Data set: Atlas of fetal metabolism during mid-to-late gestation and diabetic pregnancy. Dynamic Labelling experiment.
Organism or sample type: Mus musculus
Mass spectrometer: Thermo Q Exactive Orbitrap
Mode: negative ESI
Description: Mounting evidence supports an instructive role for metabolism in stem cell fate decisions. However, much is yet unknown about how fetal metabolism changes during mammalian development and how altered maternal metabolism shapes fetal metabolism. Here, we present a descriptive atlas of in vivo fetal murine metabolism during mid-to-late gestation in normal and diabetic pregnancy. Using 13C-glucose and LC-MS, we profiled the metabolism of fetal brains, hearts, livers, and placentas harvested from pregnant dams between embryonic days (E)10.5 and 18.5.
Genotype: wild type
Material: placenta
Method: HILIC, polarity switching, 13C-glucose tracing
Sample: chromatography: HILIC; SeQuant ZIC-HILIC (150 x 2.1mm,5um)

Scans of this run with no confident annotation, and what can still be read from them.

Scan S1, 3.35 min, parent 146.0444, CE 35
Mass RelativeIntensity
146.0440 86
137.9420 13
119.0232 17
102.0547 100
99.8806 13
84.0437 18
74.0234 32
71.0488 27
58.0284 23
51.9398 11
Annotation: Ion formula C5H8NO4-; adduct and structure open. The spectrum may be mixed.

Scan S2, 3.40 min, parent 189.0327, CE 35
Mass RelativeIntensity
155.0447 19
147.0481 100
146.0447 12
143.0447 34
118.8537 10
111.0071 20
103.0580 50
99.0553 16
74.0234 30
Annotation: Ion formula C6H9N2O3S-; adduct and structure open. This scan alone may not settle the call. Some main peaks are unassigned, so the spectrum may be mixed.

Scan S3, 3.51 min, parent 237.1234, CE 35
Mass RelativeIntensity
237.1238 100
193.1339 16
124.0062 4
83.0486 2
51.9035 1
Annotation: Best ion formula, uncertain: C12H17N2O3-. Estimated probability 0.64.
Peak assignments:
  237.1238 = C12H17N2O3- (precursor)
  193.1339 = C11H17N2O- (CO2 lost)

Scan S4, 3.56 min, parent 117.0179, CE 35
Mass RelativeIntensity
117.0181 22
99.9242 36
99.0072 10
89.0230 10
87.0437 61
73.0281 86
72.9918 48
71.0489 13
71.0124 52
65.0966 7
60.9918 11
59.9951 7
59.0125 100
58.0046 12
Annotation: Likely inorganic or metal-containing ion. This scan alone may not settle the call. Estimated probability 0.77.

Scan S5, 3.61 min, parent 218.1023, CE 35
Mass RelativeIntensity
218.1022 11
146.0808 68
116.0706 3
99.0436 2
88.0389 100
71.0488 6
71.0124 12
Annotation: pantothenic acid, CC(C)(CO)C(O)C(=O)NCCC(=O)O; C9H17NO5, [M-H]-. No standard was run.

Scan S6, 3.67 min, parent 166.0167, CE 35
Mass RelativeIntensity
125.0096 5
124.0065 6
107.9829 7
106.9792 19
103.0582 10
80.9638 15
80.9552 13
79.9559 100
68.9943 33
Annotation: Likely inorganic or metal-containing ion. Estimated probability 0.80.

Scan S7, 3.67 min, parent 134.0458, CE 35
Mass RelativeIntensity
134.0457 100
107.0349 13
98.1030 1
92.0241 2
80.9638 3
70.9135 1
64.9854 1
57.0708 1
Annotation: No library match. Tentative formulas, best first: C4H8NO4-, score 0.30. Neutral losses: HCN to 107.0349. Small ions: 107.0349 C3H7O4-.

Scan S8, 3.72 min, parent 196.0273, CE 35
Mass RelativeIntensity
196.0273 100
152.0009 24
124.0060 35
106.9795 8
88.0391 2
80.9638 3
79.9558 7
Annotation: C5H10NO5S-; most likely C5H11NO5S as [M-H]-. No structure assigned.

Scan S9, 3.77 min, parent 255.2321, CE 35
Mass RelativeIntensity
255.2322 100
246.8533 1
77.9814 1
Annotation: Best ion formula, uncertain: C16H31O2-. This scan alone may not settle the call.

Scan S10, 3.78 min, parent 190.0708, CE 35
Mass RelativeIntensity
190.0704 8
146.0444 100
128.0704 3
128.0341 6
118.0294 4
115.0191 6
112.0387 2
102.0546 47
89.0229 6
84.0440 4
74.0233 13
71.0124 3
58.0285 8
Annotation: Best ion formula, uncertain: C7H12NO5-. This spectrum alone may not be enough to confirm it.

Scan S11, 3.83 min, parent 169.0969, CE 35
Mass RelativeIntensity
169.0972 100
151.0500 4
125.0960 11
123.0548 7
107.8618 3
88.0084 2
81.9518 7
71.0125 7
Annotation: Best ion formula, uncertain: C8H13N2O2-. This spectrum alone may not be enough to confirm it.

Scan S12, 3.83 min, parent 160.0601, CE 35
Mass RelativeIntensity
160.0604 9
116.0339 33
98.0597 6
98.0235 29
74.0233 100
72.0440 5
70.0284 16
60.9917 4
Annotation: [M-H]- of C6H11NO4, probably N-acetyl-threonine, CC(=O)NC(C(=O)O)C(C)O.

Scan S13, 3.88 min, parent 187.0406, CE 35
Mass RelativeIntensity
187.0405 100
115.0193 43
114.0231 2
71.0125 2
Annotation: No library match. Tentative formulas, best first: C11H7O3-, score 0.18.

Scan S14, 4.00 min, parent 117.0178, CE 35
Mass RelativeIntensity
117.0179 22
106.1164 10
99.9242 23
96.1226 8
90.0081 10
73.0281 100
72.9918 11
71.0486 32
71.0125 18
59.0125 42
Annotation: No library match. No formula scored well. Neutral losses: CO2 to 73.0281. The spectrum may be mixed.

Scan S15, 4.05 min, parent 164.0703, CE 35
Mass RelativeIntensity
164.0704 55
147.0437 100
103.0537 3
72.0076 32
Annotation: Ion formula C9H10NO2-; adduct and structure open. This scan alone may not settle the call.

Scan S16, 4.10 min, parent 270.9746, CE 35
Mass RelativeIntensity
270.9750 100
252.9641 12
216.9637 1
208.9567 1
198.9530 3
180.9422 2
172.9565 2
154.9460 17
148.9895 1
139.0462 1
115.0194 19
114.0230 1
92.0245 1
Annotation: Likely inorganic or metal-containing ion. Estimated probability 0.80.

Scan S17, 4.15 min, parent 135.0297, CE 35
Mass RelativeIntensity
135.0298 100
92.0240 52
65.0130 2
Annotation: Best ion formula, uncertain: C4H7O5-. This ion alone may not settle the call.

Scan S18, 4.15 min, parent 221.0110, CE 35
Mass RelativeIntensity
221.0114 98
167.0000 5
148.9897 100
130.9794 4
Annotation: Likely metal adduct ion. Estimated probability 0.58.

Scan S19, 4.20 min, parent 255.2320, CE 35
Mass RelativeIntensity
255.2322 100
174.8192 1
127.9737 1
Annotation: Best ion formula, uncertain: C16H31O2-. This scan alone may not settle the call.

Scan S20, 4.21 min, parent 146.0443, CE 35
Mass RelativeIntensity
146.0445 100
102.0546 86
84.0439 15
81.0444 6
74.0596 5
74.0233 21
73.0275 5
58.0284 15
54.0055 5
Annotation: C5H8NO4-; most likely C5H9NO4 as [M-H]-. No structure assigned.

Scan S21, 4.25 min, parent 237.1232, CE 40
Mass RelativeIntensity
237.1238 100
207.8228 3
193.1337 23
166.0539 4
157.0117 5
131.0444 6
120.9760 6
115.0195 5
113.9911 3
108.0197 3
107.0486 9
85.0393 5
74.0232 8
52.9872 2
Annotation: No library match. No formula scored well. Neutral losses: CO2 to 193.1337.

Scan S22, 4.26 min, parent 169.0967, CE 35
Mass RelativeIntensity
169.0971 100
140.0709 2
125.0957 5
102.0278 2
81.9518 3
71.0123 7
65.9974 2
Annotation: Best ion formula, uncertain: C8H13N2O2-. This spectrum alone may not be enough to confirm it.

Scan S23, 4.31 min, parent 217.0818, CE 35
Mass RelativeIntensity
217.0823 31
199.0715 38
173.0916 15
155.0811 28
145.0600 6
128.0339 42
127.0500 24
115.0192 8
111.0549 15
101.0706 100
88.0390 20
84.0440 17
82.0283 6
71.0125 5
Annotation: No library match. No formula scored well. Neutral losses: H2O to 199.0715, CO2 to 173.0916, C5H7NO3 to 88.0390.

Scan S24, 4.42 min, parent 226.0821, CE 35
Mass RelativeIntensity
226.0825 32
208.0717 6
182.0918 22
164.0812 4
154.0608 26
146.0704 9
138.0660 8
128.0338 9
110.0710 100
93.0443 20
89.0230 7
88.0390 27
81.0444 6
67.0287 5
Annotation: C9H12N3O4-; most likely C9H13N3O4 as [M-H]-. No structure assigned.

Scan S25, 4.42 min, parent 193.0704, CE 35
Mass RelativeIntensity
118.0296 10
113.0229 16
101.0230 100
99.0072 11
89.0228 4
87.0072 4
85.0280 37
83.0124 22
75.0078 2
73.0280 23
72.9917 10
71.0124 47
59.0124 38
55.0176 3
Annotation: Best ion formula, uncertain: C7H13O6-. This spectrum alone may not be enough to confirm it.

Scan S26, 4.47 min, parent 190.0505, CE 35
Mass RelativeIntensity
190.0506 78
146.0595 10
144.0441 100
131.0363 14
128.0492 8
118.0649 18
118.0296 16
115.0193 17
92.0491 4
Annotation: Ion formula C10H8NO3-; adduct and structure open.

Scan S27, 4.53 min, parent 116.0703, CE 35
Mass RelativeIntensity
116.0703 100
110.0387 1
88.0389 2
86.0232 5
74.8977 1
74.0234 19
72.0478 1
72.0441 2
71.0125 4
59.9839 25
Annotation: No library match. No formula scored well. Neutral losses: C3H6 to 74.0234, C2H7N to 71.0125.

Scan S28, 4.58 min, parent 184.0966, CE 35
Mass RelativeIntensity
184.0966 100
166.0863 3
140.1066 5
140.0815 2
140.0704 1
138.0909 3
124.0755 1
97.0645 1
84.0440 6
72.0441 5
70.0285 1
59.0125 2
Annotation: Best ion formula, uncertain: C9H14NO3-. This ion alone may not settle the call.

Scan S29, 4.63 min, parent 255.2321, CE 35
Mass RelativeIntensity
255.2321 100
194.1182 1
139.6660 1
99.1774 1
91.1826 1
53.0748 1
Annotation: Best ion formula, uncertain: C16H31O2-. This scan alone may not settle the call.
